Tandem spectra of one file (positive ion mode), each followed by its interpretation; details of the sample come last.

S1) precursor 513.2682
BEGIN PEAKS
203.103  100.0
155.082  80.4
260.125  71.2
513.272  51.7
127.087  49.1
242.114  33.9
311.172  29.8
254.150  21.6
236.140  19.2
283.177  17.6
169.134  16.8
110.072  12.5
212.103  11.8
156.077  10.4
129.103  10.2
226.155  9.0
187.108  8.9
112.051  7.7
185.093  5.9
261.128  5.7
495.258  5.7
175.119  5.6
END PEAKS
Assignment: Small ions: 169.134 C9H17N2O+, 156.077 C6H10N3O2+, 155.082 C7H11N2O2+, 127.087 C6H11N2O+, 112.051 C4H6N3O+, 110.072 C5H8N3+. Ranked ion formulas (unconfirmed): C22H37N6O8+ 0.17. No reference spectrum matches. Retention 0.7 min.

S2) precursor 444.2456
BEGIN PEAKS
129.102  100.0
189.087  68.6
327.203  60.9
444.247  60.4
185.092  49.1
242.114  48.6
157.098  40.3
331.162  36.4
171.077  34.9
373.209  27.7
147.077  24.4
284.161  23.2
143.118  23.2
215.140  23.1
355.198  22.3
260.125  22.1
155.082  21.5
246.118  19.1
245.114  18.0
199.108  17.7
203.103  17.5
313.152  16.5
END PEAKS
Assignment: Best ion formula, uncertain: C19H34N5O7+. Confidence 0.80. Retention 0.7 min.
Peak assignments: 444.247 = precursor; 373.209 = C16H29N4O6+ (C3H5NO lost); 355.198 = C16H27N4O5+ (C3H7NO2 lost); 331.162 = C13H23N4O6+ (C6H11NO lost); 327.203 = C15H27N4O4+ (C4H7NO3 lost); 313.152 = C13H21N4O5+ (C6H13NO2 lost); 284.161 = C13H22N3O4+ (C6H12N2O3 lost); 260.125 = C10H18N3O5+ (C9H16N2O2 lost); 245.114 = C10H17N2O5+ (C9H17N3O2 lost); 242.114 = C10H16N3O4+; 215.140 = C10H19N2O3+; 203.103 = C8H15N2O4+; 199.108 = C9H15N2O3+; 189.087 = C7H13N2O4+; 185.092 = C8H13N2O3+; 171.077 = C7H11N2O3+; 157.098 = C7H13N2O2+; 155.082 = C7H11N2O2+; 147.077 = C5H11N2O3+; 143.118 = C7H15N2O+

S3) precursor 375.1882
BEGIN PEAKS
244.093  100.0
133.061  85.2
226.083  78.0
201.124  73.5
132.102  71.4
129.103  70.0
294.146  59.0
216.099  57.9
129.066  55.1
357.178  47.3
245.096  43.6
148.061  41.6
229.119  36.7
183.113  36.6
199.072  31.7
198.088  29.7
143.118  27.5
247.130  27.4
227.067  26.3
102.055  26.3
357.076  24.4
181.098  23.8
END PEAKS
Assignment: Tentatively Glu-Asn-Ile, CCC(C)C(NC(=O)C(CC(N)=O)NC(=O)C(N)CCC(=O)O)C(=O)O or a related isomer (C15H26N4O7, [M+H]+). Confidence 0.51. Retention 0.8 min.
Peak assignments: 357.178 = C15H25N4O6+ (H2O lost); 294.146 = C14H20N3O4+ (CH7NO3 lost); 247.130 = C10H19N2O5+ (C5H8N2O2 lost); 244.093 = C9H14N3O5+ (C6H13NO2 lost); 229.119 = C10H17N2O4+ (C5H10N2O3 lost); 227.067 = C9H11N2O5+ (C6H16N2O2 lost); 226.083 = C9H12N3O4+ (C6H15NO3 lost); 216.099 = C8H14N3O4+ (C7H13NO3 lost); 201.124 = C9H17N2O3+ (C6H10N2O4 lost); 199.072 = C8H11N2O4+ (C7H16N2O3 lost); 198.088 = C8H12N3O3+ (C7H15NO4 lost); 183.113 = C9H15N2O2+ (C6H12N2O5 lost); 181.098 = C9H13N2O2+ (C6H14N2O5 lost); 148.061 = C5H10NO4+; 143.118 = C7H15N2O+; 133.061 = C4H9N2O3+; 132.102 = C6H14NO2+; 129.066 = C5H9N2O2+; 102.055 = C4H8NO2+

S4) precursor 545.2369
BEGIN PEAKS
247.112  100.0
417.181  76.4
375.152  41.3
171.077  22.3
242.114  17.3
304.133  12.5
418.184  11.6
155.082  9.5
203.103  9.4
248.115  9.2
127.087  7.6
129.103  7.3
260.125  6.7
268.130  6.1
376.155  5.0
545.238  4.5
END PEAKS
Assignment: Ion C22H37N6O8S+, likely [M+H]+ of C22H36N6O8S; structure open. Confidence 0.82. Retention 1.0 min.
Peak assignments: 545.238 = precursor; 417.181 = C17H29N4O6S+ (C5H8N2O2 lost); 375.152 = C14H23N4O8+ (C8H14N2S lost); 268.130 = C12H18N3O4+; 260.125 = C10H18N3O5+; 242.114 = C10H16N3O4+; 203.103 = C8H15N2O4+; 171.077 = C7H11N2O3+; 155.082 = C7H11N2O2+; 127.087 = C6H11N2O+

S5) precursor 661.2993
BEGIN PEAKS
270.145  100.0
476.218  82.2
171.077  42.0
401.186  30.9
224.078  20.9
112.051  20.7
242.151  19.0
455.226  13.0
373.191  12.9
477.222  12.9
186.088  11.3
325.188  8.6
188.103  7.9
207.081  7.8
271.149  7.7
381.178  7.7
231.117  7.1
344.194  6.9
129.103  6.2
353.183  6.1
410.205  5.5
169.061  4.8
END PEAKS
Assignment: Small ions: 171.077 C7H11N2O3+, 112.051 C4H6N3O+. No formula scored well. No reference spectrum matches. Retention 1.1 min.

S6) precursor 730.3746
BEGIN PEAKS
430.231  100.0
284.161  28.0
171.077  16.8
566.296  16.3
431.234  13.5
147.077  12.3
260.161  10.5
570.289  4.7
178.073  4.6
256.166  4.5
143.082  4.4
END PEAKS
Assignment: Small ions: 171.077 C7H11N2O3+, 147.077 C5H11N2O3+. No formula scored well. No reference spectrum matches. Retention 1.1 min.

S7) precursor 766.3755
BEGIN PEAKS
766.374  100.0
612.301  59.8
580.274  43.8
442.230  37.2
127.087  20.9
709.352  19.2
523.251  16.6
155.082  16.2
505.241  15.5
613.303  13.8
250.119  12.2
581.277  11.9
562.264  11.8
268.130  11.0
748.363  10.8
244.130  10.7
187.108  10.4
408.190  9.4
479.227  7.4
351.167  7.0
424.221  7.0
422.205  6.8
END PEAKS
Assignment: Best ion formula, uncertain: C33H52N9O12+. Confidence 0.78. Retention 1.2 min.
Peak assignments: 766.374 = precursor; 748.363 = C33H50N9O11+ (H2O lost); 709.352 = C31H49N8O11+ (C2H3NO lost); 250.119 = C12H16N3O3+; 187.108 = C8H15N2O3+; 155.082 = C7H11N2O2+; 127.087 = C6H11N2O+

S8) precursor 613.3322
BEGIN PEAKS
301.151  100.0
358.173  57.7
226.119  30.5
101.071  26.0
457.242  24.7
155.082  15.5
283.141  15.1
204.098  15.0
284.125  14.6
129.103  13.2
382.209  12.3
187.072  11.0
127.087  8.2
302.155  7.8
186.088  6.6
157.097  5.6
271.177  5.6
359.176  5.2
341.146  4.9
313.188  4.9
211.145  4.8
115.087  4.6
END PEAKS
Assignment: Ion C26H45N8O9+, likely [M+H]+ of C26H44N8O9; structure open. Confidence 0.82. Retention 1.4 min.
Peak assignments: 457.242 = C19H33N6O7+ (C7H12N2O2 lost); 358.173 = C14H24N5O6+; 341.146 = C14H21N4O6+; 271.177 = C12H23N4O3+; 226.119 = C10H16N3O3+; 211.145 = C11H19N2O2+; 204.098 = C7H14N3O4+; 186.088 = C7H12N3O3+; 157.097 = C7H13N2O2+; 155.082 = C7H11N2O2+; 127.087 = C6H11N2O+; 115.087 = C5H11N2O+; 101.071 = C4H9N2O+

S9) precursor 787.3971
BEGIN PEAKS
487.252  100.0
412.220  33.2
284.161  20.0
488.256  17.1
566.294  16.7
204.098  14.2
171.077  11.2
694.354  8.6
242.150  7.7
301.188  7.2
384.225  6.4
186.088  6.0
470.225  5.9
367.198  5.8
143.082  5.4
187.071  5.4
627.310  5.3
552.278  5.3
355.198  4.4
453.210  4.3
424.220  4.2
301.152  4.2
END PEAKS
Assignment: Small ions: 171.077 C7H11N2O3+, 143.082 C6H11N2O2+. No formula scored well. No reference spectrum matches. Retention 1.4 min.

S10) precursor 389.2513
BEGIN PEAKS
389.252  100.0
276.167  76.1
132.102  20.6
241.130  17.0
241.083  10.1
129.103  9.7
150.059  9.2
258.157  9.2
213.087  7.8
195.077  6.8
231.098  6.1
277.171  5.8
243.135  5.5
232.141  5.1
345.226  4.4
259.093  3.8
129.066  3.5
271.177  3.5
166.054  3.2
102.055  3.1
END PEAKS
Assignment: Ion C16H33N6O5+, likely [M+H]+ of C16H32N6O5; structure open. Class: Polypeptides. Confidence 0.74. Retention 1.4 min.
Peak assignments: 389.252 = precursor; 345.226 = C14H29N6O4+ (C2H4O lost); 276.167 = C10H22N5O4+ (C6H11NO lost); 271.177 = C12H23N4O3+ (C4H10N2O2 lost); 258.157 = C10H20N5O3+ (C6H13NO2 lost); 241.130 = C10H17N4O3+ (C6H16N2O2 lost); 232.141 = C8H18N5O3+ (C8H15NO2 lost); 231.098 = C9H15N2O5+ (C7H18N4 lost); 213.087 = C9H13N2O4+ (C7H20N4O lost); 195.077 = C9H11N2O3+ (C7H22N4O2 lost); 132.102 = C6H14NO2+; 129.066 = C5H9N2O2+; 102.055 = C4H8NO2+

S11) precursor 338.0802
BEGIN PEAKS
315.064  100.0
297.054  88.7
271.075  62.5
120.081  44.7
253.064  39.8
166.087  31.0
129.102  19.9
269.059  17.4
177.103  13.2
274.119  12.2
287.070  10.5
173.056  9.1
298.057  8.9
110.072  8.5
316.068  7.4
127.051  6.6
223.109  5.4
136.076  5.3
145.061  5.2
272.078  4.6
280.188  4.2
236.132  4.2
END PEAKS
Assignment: Small ions: 173.056 C6H9N2O4+, 166.087 C9H12NO2+, 145.061 C5H9N2O3+, 136.076 C8H10NO+, 127.051 C5H7N2O2+, 110.072 C5H8N3+. No formula scored well. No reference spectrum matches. Retention 1.5 min.

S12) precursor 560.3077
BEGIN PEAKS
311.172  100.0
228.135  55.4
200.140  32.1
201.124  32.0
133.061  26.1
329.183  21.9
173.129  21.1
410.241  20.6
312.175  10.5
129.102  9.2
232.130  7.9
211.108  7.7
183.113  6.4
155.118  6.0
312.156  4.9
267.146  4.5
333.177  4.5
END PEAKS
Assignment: Small ions: 173.129 C8H17N2O2+, 155.118 C8H15N2O+. Ranked ion formulas (unconfirmed): C28H42N5O7+ 0.40. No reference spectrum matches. Retention 1.6 min.

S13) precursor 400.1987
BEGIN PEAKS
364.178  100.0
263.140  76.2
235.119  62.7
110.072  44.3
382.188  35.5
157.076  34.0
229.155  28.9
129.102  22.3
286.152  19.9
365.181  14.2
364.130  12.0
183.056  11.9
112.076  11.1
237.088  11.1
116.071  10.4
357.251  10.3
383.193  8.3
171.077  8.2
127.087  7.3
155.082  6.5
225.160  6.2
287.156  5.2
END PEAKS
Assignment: Tentatively NC(Cc1cnc[nH]1)C(=O)N1CCCC1C(=O)NC(Cc1ccccc1)C(=O)O or a related isomer (C20H25N5O4, [M+H]+). Confidence 0.53. Retention 1.6 min.
Peak assignments: 382.188 = C20H24N5O3+ (H2O lost); 364.178 = C20H22N5O2+ (2 H2O lost); 286.152 = C11H20N5O4+ (C9H6 lost); 263.140 = C14H19N2O3+ (C6H7N3O lost); 237.088 = C11H13N2O4+ (C9H13N3 lost); 235.119 = C11H15N4O2+ (C9H11NO2 lost); 229.155 = C11H21N2O3+ (C9H5N3O lost); 225.160 = C12H21N2O2+ (C8H5N3O2 lost); 183.056 = C11H7N2O+; 171.077 = C7H11N2O3+; 157.076 = C10H9N2+; 155.082 = C7H11N2O2+; 127.087 = C6H11N2O+; 116.071 = C5H10NO2+; 110.072 = C5H8N3+
Possible structures for C20H25N5O4 [M+H]+ (probability): NC(Cc1cnc[nH]1)C(=O)N1CCCC1C(=O)NC(Cc1ccccc1)C(=O)O 53%; other 47%

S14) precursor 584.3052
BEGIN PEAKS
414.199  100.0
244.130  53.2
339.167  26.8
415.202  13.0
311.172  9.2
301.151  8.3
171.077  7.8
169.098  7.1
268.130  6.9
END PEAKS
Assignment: Best ion formula, uncertain: C25H42N7O9+. Confidence 0.64. Retention 1.6 min.
Peak assignments: 414.199 = C17H28N5O7+ (C8H14N2O2 lost); 339.167 = C15H23N4O5+; 311.172 = C14H23N4O4+; 301.151 = C12H21N4O5+; 171.077 = C7H11N2O3+; 169.098 = C8H13N2O2+

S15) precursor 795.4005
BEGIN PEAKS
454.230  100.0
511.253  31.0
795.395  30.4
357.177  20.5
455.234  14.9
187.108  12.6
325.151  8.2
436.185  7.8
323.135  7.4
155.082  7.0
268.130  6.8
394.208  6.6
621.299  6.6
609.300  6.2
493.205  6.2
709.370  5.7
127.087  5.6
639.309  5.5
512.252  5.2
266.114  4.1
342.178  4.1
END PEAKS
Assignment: Small ions: 155.082 C7H11N2O2+, 127.087 C6H11N2O+. No formula scored well. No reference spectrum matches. Retention 1.6 min.

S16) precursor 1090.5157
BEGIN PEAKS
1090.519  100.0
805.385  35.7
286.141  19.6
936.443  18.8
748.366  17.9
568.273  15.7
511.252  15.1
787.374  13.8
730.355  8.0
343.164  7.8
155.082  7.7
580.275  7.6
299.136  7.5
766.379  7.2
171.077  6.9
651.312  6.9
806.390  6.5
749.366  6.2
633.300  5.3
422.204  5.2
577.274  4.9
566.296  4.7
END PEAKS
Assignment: Small ions: 171.077 C7H11N2O3+, 155.082 C7H11N2O2+. No formula scored well. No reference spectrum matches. Retention 1.7 min.

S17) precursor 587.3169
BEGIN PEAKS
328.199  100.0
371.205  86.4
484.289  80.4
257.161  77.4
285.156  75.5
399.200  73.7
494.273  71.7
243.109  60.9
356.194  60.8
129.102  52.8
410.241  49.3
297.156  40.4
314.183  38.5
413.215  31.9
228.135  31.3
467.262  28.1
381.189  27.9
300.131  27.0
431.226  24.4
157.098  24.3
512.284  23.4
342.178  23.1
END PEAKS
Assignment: Precursor loses C2H5NO2 to 512.284. Small ions: 157.098 C7H13N2O2+. Ranked ion formulas (unconfirmed): C27H44N6NaO7+ 0.13. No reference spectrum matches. Retention 1.7 min.

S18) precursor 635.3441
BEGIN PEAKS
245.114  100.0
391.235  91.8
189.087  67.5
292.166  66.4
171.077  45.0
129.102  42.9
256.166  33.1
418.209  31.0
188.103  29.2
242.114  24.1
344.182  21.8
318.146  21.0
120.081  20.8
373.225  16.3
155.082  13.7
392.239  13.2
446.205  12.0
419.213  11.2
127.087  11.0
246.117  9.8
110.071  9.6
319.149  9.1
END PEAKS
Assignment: Small ions: 171.077 C7H11N2O3+, 155.082 C7H11N2O2+, 127.087 C6H11N2O+, 110.071 C5H8N3+. No formula scored well. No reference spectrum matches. Retention 1.8 min.

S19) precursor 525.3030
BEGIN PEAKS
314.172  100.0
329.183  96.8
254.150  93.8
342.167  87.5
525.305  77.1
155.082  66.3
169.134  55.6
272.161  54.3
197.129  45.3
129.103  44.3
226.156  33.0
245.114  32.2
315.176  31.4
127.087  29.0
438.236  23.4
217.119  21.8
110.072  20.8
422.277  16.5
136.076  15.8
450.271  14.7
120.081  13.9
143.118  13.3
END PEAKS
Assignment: Ion C24H41N6O7+, likely [M+H]+ of C24H40N6O7; structure open. Class: Polypeptides. This scan alone may not settle the call. Confidence 0.84. Retention 1.8 min.
Peak assignments: 525.305 = precursor; 450.271 = C22H36N5O5+ (C2H5NO2 lost); 438.236 = C20H32N5O6+ (C4H9NO lost); 422.277 = C21H36N5O4+ (C3H5NO3 lost); 342.167 = C15H24N3O6+ (C9H17N3O lost); 329.183 = C14H25N4O5+ (C10H16N2O2 lost); 314.172 = C14H24N3O5+; 272.161 = C12H22N3O4+; 254.150 = C12H20N3O3+; 245.114 = C10H17N2O5+; 226.156 = C11H20N3O2+; 217.119 = C9H17N2O4+; 197.129 = C10H17N2O2+; 169.134 = C9H17N2O+; 155.082 = C7H11N2O2+; 143.118 = C7H15N2O+; 136.076 = C8H10NO+; 127.087 = C6H11N2O+; 110.072 = C5H8N3+
Possible structures for C24H40N6O7 [M+H]+ (probability): CC(C)C(NC(=O)C1CCCN1)C(=O)NCC(=O)N1CCCC1C(=O)NC(C(=O)NCC(=O)O)C(C)C (in silico) 17%; other 83%

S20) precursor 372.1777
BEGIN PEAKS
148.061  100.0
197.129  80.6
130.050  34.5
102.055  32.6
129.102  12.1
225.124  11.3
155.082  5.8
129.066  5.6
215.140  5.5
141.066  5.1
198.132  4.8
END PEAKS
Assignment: Ion C16H26N3O7+, likely [M+H]+ of C16H25N3O7; structure open. Class: Polypeptides. Confidence 0.90. Retention 1.8 min.
Peak assignments: 225.124 = C11H17N2O3+ (C5H9NO4 lost); 215.140 = C10H19N2O3+ (C6H7NO4 lost); 197.129 = C10H17N2O2+ (C6H9NO5 lost); 155.082 = C7H11N2O2+; 148.061 = C5H10NO4+; 141.066 = C6H9N2O2+; 130.050 = C5H8NO3+; 129.066 = C5H9N2O2+; 102.055 = C4H8NO2+
Possible structures for C16H25N3O7 [M+H]+ (probability): CC(C)CC(NC(=O)C1CCC(=O)N1)C(=O)NC(CCC(=O)O)C(=O)O (in silico) 11%; CCC(C)C(NC(=O)C1CCC(=O)N1)C(=O)NC(CCC(=O)O)C(=O)O (in silico) 3%; other 86%

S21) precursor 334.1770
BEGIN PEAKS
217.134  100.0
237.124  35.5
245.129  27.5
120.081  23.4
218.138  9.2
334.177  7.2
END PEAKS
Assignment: Tentatively Pro-Phe-Ala, CC(NC(=O)C(Cc1ccccc1)NC(=O)C1CCCN1)C(=O)O or a related isomer (C17H23N3O4, [M+H]+). Class: Polypeptides. Confidence 0.52. Retention 1.9 min.
Peak assignments: 334.177 = precursor; 245.129 = C14H17N2O2+ (C3H7NO2 lost); 237.124 = C12H17N2O3+ (C5H7NO lost); 217.134 = C13H17N2O+ (C4H7NO3 lost)
Possible structures for C17H23N3O4 [M+H]+ (probability): Pro-Phe-Ala, CC(NC(=O)C(Cc1ccccc1)NC(=O)C1CCCN1)C(=O)O 39%; other 61%

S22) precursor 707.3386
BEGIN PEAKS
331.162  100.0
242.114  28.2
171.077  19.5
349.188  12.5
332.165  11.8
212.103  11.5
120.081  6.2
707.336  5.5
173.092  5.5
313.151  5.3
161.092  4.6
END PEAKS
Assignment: Small ions: 173.092 C7H13N2O3+, 171.077 C7H11N2O3+. No formula scored well. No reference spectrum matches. Retention 2.0 min.

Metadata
Sample origin: Pseudomonas sp. GM102
Acquired on: Q Exactive
Study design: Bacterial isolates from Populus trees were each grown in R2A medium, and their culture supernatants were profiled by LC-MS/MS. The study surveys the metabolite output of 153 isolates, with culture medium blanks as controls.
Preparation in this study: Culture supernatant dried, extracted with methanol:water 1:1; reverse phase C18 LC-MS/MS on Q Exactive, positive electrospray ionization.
Sample: strain: Pseudomonas sp. GM102; material: culture supernatant; extract: methanol-water (1:1); method: C18 reverse phase, positive mode, Q Exactive; medium: R2A
Study: Populus trees 153 microbial isolates
Accession: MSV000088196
